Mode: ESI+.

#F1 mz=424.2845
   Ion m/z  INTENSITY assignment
  109.1014          1   C8H13+
  113.0599          1  C6H9O2+
  114.0662         10
  121.0637          1
  123.0799          1  C8H11O+
  139.1124          1  C9H15O+
  145.1012          1  C11H13+
  157.1008          1  C12H13+
  173.1182          1
  173.1335          1
  290.0756          1
  293.2117          2 C18H29O3+ loss of C9H9N
  311.2215          1
  360.2666          1 C23H36O3+•
  362.2851          1 C26H36N+ loss of CH2O3
  388.2646          2 C27H34NO+ loss of 2 H2O
  406.2740         13 C27H36NO2+ loss of H2O
  424.2843        100 C27H38NO3+ precursor
-> Best ion formula, uncertain: C27H38NO3+. tR 4.2 min.
Candidates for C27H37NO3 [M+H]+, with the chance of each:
  CC1c2ccc3c(c2C2(O)CC4CCC1N2C4)CC1C3CC(O)C2CC(O)CCC21C, p=0.13
  not listed, p=0.87

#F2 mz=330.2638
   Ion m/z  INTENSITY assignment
   67.0545         12    C5H7+
   69.0703          5    C5H9+
   71.0858          5   C5H11+
   81.0700         15    C6H9+
   83.0857          6   C6H11+
   93.0700          6    C7H9+
   95.0855         21   C7H11+
   97.1011          5   C7H13+
  109.1012         14   C8H13+
  170.1177          8 C9H16NO2+ loss of C9H20O2
  172.1696        100 C10H22NO+ loss of C8H14O3
  173.1174         18 C9H17O3+ loss of C9H19NO
  174.1125          6 C8H16NO3+ loss of C10H20O
  188.1283          5 C9H18NO3+ loss of C9H18O
  277.2164          8 C18H29O2+ loss of 2 H2O + NH3
  295.2268          7 C18H31O3+ loss of H2O + NH3
  312.2527          6 C18H34NO3+ loss of H2O
  330.2668          8 C18H36NO4+ precursor
-> Ion C18H36NO4+, likely [M+H]+ of C18H35NO4; structure open. This scan alone may not settle the call. tR 4.4 min.

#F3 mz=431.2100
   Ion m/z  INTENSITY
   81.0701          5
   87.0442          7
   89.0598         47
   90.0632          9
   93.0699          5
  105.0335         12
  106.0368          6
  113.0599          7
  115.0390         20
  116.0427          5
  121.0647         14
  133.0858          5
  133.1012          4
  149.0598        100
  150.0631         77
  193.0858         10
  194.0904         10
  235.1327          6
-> Fragments with one fitting formula: 133.0858 C6H13O3+, 121.0647 C8H9O+, 115.0390 C5H7O3+, 113.0599 C6H9O2+, 93.0699 C7H9+, 89.0598 C4H9O2+, 87.0442 C4H7O2+, 81.0701 C6H9+. tR 4.5 min.

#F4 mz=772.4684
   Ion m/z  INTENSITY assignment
   73.0651          4   C4H9O+
   87.0441         20  C4H7O2+
   89.0597         80 C4H9O2+ (*CCOCCO)
   91.0541          7    C7H7+
   93.0699         21    C7H9+
   95.0492          5 C6H7O+ (*Oc1ccccc1)
  103.0541          3
  117.0909          3
  119.0490          4
  121.0648        100 C8H9O+ (*CCOc1ccccc1)
  131.0703          8 C6H11O3+
  133.0859         49 C6H13O3+ (*CCOCCOCCO)
  135.0804          3
  147.0805          8 C10H11O+
  149.0960          3
  165.0910         36 C10H13O2+ (*CCOCCOc1ccccc1)
  177.1120         11 C8H17O4+ (*CCOCCOCCOCCO)
  209.1168          9 C12H17O3+ (*CCOCCOCCOc1ccccc1)
-> Likely OCCOCCOCCOCCOCCOCCOCCOCCOCCOCCOCCOCCOCCOCCOCCOc1ccccc1 (C36H66O16, [M+NH4]+). Class: Phenol ethers. tR 4.4 min.
Candidates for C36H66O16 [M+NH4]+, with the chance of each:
  OCCOCCOCCOCCOCCOCCOCCOCCOCCOCCOCCOCCOCCOCCOCCOc1ccccc1, p=0.72
  not listed, p=0.28

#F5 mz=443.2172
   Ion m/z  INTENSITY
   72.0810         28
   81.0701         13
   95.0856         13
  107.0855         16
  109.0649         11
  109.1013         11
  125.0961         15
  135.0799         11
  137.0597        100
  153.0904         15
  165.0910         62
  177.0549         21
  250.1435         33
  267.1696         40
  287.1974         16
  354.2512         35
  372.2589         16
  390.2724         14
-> Ranked ion formulas (unconfirmed): C24H31N2O6+ (78% of fragment height). Fragments with one fitting formula: 165.0910 C10H13O2+, 137.0597 C8H9O2+, 135.0799 C9H11O+, 125.0961 C8H13O+, 109.1013 C8H13+, 109.0649 C7H9O+, 107.0855 C8H11+, 95.0856 C7H11+, 81.0701 C6H9+, 72.0810 C4H10N+. tR 4.3 min.

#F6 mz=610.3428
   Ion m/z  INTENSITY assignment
   59.0495          5   C3H7O+
   87.0441         34  C4H7O2+
   89.0598         19  C4H9O2+
   91.0543          5    C7H7+
   93.0698         20    C7H9+
   95.0490          4
  103.0390        100 C4H7O3+ (*CCOCC(=O)O)
  103.0751          5 C5H11O2+
  121.0648         80 C8H9O+ (*CCOc1ccccc1)
  131.0704          9 C6H11O3+
  133.0859         16 C6H13O3+
  135.0801          5  C9H11O+
  147.0652         10 C6H11O4+ (*CCOCCOCC(=O)O)
  147.0805          5 C10H11O+
  153.0544          4
  165.0909         36 C10H13O2+ (*CCOCCOc1ccccc1)
  175.0964          6 C8H15O4+
  209.1166          9 C12H17O3+ (*CCOCCOCCOc1ccccc1)
-> Likely O=C(O)COCCOCCOCCOCCOCCOCCOCCOCCOCCOCCOc1ccccc1 (C28H48O13, [M+NH4]+). Class: Phenol ethers. tR 4.3 min.
Candidates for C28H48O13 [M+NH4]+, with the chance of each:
  O=C(O)COCCOCCOCCOCCOCCOCCOCCOCCOCCOCCOc1ccccc1, p=0.72
  not listed, p=0.28

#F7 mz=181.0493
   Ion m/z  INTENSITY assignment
   65.0389         10 C5H5+ loss of C4H4O4
   67.0545         10 C5H7+ loss of C4H2O4
   79.0544          6 C6H7+ loss of C3H2O4
   81.0700          6 C6H9+ loss of C3O4
   85.0284          8 C4H5O2+ loss of C5H4O2
   93.0698         13 C7H9+ loss of C2O4
   95.0489          6 C6H7O+ loss of C3H2O3
   95.0854          6
   97.0647          7 C6H9O+ loss of C3O3
  107.0855         10
  111.0440          6 C6H7O2+ loss of C3H2O2
  121.1011         19
  125.0595          6 C7H9O2+ loss of C2O2
  135.0802          5
  135.1167          8
  163.1116         12
  171.0649         21
  181.0493        100 C9H9O4+ precursor
-> Ion formula C9H9O4+; adduct and structure open. tR 5.3 min.

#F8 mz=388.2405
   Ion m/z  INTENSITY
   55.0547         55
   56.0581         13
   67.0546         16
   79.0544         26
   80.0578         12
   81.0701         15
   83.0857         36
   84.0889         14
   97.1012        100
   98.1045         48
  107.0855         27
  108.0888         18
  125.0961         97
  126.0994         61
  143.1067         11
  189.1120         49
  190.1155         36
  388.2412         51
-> Best ion formula, uncertain: C20H35O7+. What was isolated is the M+1 isotope of that ion. tR 4.4 min.

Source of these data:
Source given for the study: environmental samples
Acquired on: Q Exactive
Study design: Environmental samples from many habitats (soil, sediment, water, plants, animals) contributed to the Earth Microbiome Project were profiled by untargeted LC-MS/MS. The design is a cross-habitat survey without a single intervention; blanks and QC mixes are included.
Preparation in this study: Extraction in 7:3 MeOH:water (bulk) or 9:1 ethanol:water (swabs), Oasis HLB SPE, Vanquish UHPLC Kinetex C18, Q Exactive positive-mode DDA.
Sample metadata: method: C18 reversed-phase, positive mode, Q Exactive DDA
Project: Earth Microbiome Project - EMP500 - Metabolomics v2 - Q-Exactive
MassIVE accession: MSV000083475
